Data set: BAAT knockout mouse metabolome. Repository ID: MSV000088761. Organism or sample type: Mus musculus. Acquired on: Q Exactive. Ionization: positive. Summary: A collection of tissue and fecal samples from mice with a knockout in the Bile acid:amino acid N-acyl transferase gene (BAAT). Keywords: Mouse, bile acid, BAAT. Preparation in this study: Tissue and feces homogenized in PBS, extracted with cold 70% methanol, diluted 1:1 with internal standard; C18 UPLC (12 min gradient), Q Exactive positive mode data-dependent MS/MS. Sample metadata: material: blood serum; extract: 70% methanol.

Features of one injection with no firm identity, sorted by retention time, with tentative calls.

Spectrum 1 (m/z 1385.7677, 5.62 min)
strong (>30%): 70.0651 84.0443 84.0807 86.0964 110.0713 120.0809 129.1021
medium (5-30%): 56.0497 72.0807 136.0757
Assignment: Low-mass fragments fit 136.0757 C8H10NO+, 129.1021 C6H13N2O+, 120.0809 C8H10N+, 110.0713 C5H8N3+, 86.0964 C5H12N+, 84.0807 C5H10N+, 84.0443 C4H6NO+, 72.0807 C4H10N+, 70.0651 C4H8N+, 56.0497 C3H6N+. Formula: undetermined. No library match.

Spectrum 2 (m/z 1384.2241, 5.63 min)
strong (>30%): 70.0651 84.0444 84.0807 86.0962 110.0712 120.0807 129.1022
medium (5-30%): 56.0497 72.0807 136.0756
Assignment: Low-mass fragments fit 136.0756 C8H10NO+, 129.1022 C6H13N2O+, 120.0807 C8H10N+, 110.0712 C5H8N3+, 86.0962 C5H12N+, 84.0807 C5H10N+, 84.0444 C4H6NO+, 72.0807 C4H10N+, 70.0651 C4H8N+, 56.0497 C3H6N+. Formula: undetermined. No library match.

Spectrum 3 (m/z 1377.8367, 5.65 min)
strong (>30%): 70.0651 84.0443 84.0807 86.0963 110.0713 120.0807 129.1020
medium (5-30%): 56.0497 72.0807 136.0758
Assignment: Low-mass fragments fit 136.0758 C8H10NO+, 129.1020 C6H13N2O+, 120.0807 C8H10N+, 110.0713 C5H8N3+, 86.0963 C5H12N+, 84.0807 C5H10N+, 84.0443 C4H6NO+, 72.0807 C4H10N+, 70.0651 C4H8N+, 56.0497 C3H6N+. Formula: undetermined. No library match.

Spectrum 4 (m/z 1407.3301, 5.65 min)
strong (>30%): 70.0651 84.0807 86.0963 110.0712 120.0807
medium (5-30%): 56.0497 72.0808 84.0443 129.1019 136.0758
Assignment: Low-mass fragments fit 136.0758 C8H10NO+, 129.1019 C6H13N2O+, 120.0807 C8H10N+, 110.0712 C5H8N3+, 86.0963 C5H12N+, 84.0807 C5H10N+, 84.0443 C4H6NO+, 72.0808 C4H10N+, 70.0651 C4H8N+, 56.0497 C3H6N+. Formula: undetermined. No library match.

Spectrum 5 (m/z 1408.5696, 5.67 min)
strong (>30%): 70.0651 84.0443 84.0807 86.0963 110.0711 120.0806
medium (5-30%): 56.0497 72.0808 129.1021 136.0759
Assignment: Low-mass fragments fit 136.0759 C8H10NO+, 129.1021 C6H13N2O+, 120.0806 C8H10N+, 110.0711 C5H8N3+, 86.0963 C5H12N+, 84.0807 C5H10N+, 84.0443 C4H6NO+, 72.0808 C4H10N+, 70.0651 C4H8N+, 56.0497 C3H6N+. Formula: undetermined. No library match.

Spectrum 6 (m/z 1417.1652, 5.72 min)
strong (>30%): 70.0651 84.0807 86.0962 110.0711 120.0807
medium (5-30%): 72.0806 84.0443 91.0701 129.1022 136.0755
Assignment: Low-mass fragments fit 136.0755 C8H10NO+, 129.1022 C6H13N2O+, 120.0807 C8H10N+, 110.0711 C5H8N3+, 86.0962 C5H12N+, 84.0807 C5H10N+, 84.0443 C4H6NO+, 72.0806 C4H10N+, 70.0651 C4H8N+. Formula: undetermined. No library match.

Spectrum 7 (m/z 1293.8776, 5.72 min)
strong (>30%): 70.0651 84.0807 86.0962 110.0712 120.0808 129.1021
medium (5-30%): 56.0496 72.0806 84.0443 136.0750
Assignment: Low-mass fragments fit 129.1021 C6H13N2O+, 120.0808 C8H10N+, 110.0712 C5H8N3+, 86.0962 C5H12N+, 84.0807 C5H10N+, 84.0443 C4H6NO+, 72.0806 C4H10N+, 70.0651 C4H8N+, 56.0496 C3H6N+. Formula: undetermined. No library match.

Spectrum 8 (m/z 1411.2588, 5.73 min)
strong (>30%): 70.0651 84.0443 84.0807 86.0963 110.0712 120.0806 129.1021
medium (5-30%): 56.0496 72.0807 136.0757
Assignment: Low-mass fragments fit 136.0757 C8H10NO+, 129.1021 C6H13N2O+, 120.0806 C8H10N+, 110.0712 C5H8N3+, 86.0963 C5H12N+, 84.0807 C5H10N+, 84.0443 C4H6NO+, 72.0807 C4H10N+, 70.0651 C4H8N+, 56.0496 C3H6N+. Formula: undetermined. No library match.
